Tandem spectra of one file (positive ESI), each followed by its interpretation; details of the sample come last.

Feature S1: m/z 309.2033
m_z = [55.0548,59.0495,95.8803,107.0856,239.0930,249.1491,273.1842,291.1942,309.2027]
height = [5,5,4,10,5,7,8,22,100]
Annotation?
Best ion formula, uncertain: C16H30NaO4+. This scan alone may not settle the call. tR 4.7 min.
Peak assignments: 309.2027 precursor; 291.1942 C16H28NaO3+; 107.0856 C8H11+; 59.0495 C3H7O+; 55.0548 C4H7+

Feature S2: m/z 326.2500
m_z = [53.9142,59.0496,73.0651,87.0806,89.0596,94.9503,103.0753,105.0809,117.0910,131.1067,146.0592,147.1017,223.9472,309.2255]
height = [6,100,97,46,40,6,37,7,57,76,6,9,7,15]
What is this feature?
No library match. No formula scored well. By mass alone: 117.0910 C6H13O2+, 103.0753 C5H11O2+, 89.0596 C4H9O2+, 87.0806 C5H11O+, 73.0651 C4H9O+, 59.0496 C3H7O+. tR 3.6 min.

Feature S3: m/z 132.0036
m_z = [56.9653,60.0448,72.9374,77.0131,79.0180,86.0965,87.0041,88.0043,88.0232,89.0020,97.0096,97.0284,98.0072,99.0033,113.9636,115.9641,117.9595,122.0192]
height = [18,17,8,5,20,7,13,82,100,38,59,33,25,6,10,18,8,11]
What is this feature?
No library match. No formula scored well. tR 4.6 min.

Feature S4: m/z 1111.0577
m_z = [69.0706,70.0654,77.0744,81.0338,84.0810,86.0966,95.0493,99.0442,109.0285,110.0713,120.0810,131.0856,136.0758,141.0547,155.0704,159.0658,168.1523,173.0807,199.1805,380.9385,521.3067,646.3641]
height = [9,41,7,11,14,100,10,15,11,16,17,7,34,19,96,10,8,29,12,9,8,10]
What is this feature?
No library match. No formula scored well. By mass alone: 155.0704 C8H11O3+, 141.0547 C7H9O3+, 136.0758 C8H10NO+, 131.0856 C10H11+, 120.0810 C8H10N+, 110.0713 C5H8N3+, 109.0285 C6H5O2+, 99.0442 C5H7O2+, 95.0493 C6H7O+, 86.0966 C5H12N+, 84.0810 C5H10N+, 81.0338 C5H5O+, 70.0654 C4H8N+, 69.0706 C5H9+. tR 4.7 min.

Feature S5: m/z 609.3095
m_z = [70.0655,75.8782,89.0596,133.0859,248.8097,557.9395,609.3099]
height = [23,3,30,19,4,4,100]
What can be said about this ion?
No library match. No formula scored well. By mass alone: 133.0859 C6H13O3+, 89.0596 C4H9O2+, 70.0655 C4H8N+. tR 3.0 min.

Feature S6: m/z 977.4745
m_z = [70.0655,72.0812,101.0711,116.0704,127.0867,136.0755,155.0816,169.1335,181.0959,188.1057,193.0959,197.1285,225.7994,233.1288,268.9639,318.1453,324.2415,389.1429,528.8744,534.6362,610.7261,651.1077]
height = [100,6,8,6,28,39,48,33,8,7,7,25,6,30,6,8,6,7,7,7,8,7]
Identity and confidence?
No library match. No formula scored well. By mass alone: 169.1335 C9H17N2O+, 155.0816 C7H11N2O2+, 127.0867 C6H11N2O+, 116.0704 C5H10NO2+, 101.0711 C4H9N2O+, 72.0812 C4H10N+, 70.0655 C4H8N+. tR 3.0 min.

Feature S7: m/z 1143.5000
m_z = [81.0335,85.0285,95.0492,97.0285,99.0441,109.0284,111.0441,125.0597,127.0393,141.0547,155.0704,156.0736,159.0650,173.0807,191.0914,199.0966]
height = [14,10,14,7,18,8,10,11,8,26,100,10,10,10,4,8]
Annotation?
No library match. No formula scored well. By mass alone: 155.0704 C8H11O3+, 141.0547 C7H9O3+, 127.0393 C6H7O3+, 125.0597 C7H9O2+, 111.0441 C6H7O2+, 109.0284 C6H5O2+, 99.0441 C5H7O2+, 97.0285 C5H5O2+, 95.0492 C6H7O+, 85.0285 C4H5O2+, 81.0335 C5H5O+. tR 4.7 min.

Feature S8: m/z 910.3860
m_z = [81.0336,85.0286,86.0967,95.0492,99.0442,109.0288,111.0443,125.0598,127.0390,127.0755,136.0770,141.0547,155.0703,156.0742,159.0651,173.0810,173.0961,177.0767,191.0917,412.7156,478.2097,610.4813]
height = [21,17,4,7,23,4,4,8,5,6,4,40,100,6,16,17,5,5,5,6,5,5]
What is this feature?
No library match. No formula scored well. By mass alone: 155.0703 C8H11O3+, 141.0547 C7H9O3+, 127.0755 C7H11O2+, 125.0598 C7H9O2+, 99.0442 C5H7O2+, 95.0492 C6H7O+, 85.0286 C4H5O2+, 81.0336 C5H5O+. tR 4.6 min.

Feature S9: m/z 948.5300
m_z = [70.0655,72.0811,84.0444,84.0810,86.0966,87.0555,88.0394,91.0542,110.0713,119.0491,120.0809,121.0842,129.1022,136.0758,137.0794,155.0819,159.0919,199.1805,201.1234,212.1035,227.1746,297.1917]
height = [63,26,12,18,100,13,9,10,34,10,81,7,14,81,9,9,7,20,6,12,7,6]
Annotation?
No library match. No formula scored well. By mass alone: 159.0919 C10H11N2+, 136.0758 C8H10NO+, 129.1022 C6H13N2O+, 120.0809 C8H10N+, 110.0713 C5H8N3+, 91.0542 C7H7+, 88.0394 C3H6NO2+, 87.0555 C3H7N2O+, 86.0966 C5H12N+, 84.0810 C5H10N+, 84.0444 C4H6NO+, 72.0811 C4H10N+, 70.0655 C4H8N+. tR 4.5 min.

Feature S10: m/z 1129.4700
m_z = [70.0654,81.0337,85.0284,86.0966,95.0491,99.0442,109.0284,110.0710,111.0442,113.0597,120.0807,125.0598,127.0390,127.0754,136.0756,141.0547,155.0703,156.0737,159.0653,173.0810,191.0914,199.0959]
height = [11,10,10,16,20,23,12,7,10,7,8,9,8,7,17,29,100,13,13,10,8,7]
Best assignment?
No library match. No formula scored well. By mass alone: 155.0703 C8H11O3+, 141.0547 C7H9O3+, 127.0754 C7H11O2+, 127.0390 C6H7O3+, 125.0598 C7H9O2+, 120.0807 C8H10N+, 113.0597 C6H9O2+, 111.0442 C6H7O2+, 110.0710 C5H8N3+, 109.0284 C6H5O2+, 99.0442 C5H7O2+, 95.0491 C6H7O+, 86.0966 C5H12N+, 85.0284 C4H5O2+, 81.0337 C5H5O+, 70.0654 C4H8N+. tR 4.8 min.

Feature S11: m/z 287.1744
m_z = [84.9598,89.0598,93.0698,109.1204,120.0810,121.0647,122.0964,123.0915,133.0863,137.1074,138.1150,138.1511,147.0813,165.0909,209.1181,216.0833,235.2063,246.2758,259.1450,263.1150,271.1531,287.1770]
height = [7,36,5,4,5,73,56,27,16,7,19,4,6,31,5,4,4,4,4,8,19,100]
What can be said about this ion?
Best ion formula, uncertain: C17H23N2O2+. tR 3.6 min.
Peak assignments: 287.1770 precursor; 259.1450 C15H19N2O2+; 165.0909 C10H13O2+; 147.0813 C10H11O+; 137.1074 C8H13N2+; 123.0915 C7H11N2+; 122.0964 C8H12N+; 121.0647 C8H9O+; 120.0810 C8H10N+; 93.0698 C7H9+

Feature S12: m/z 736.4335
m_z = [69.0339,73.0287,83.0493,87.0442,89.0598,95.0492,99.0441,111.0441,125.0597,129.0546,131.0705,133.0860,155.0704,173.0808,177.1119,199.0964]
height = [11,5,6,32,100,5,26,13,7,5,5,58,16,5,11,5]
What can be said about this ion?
Ion C32H66NO17+, likely [M+NH4]+ of C32H62O17; structure open. tR 3.2 min.
Ranked candidates for C32H62O17 [M+NH4]+: OCCOCCOCCOCCOCCOCCOCCOC1COC2C(OCCOCCOCCOCCOCCOCCO)COC12 (in silico): 12%; other: 88%
Peak assignments: 199.0964 C10H15O4+; 177.1119 C8H17O4+; 173.0808 C8H13O4+; 155.0704 C8H11O3+; 133.0860 C6H13O3+; 131.0705 C6H11O3+; 129.0546 C6H9O3+; 125.0597 C7H9O2+; 111.0441 C6H7O2+; 99.0441 C5H7O2+; 95.0492 C6H7O+; 89.0598 C4H9O2+; 87.0442 C4H7O2+; 83.0493 C5H7O+; 73.0287 C3H5O2+; 69.0339 C4H5O+

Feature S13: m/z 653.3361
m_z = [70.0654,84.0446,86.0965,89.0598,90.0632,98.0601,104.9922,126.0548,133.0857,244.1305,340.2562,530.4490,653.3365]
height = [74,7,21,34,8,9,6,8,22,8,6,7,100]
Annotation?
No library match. No formula scored well. By mass alone: 98.0601 C5H8NO+, 89.0598 C4H9O2+, 86.0965 C5H12N+, 84.0446 C4H6NO+, 70.0654 C4H8N+. tR 3.0 min.

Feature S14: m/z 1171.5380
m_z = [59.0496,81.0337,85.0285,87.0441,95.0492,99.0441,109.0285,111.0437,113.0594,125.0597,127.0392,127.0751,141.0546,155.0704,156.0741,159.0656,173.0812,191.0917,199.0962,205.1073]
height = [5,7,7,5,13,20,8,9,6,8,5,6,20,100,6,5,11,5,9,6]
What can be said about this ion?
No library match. No formula scored well. By mass alone: 155.0704 C8H11O3+, 141.0546 C7H9O3+, 127.0392 C6H7O3+, 125.0597 C7H9O2+, 109.0285 C6H5O2+, 99.0441 C5H7O2+, 95.0492 C6H7O+, 87.0441 C4H7O2+, 85.0285 C4H5O2+, 81.0337 C5H5O+. tR 5.0 min.

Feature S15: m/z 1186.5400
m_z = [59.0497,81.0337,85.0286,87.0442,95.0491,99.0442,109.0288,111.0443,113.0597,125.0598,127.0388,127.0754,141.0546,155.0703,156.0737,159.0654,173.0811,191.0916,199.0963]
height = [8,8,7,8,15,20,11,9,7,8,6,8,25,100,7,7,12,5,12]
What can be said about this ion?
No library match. No formula scored well. By mass alone: 155.0703 C8H11O3+, 141.0546 C7H9O3+, 127.0754 C7H11O2+, 125.0598 C7H9O2+, 113.0597 C6H9O2+, 111.0443 C6H7O2+, 109.0288 C6H5O2+, 99.0442 C5H7O2+, 95.0491 C6H7O+, 87.0442 C4H7O2+, 85.0286 C4H5O2+, 81.0337 C5H5O+, 59.0497 C3H7O+. tR 5.1 min.

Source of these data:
Organism or sample type: Homo sapiens
Mass spectrometer: Q Exactive
Time: 12:00 h
Material: saliva
Extract: 80% methanol
Study: SEED - Saliva Dataset
MassIVE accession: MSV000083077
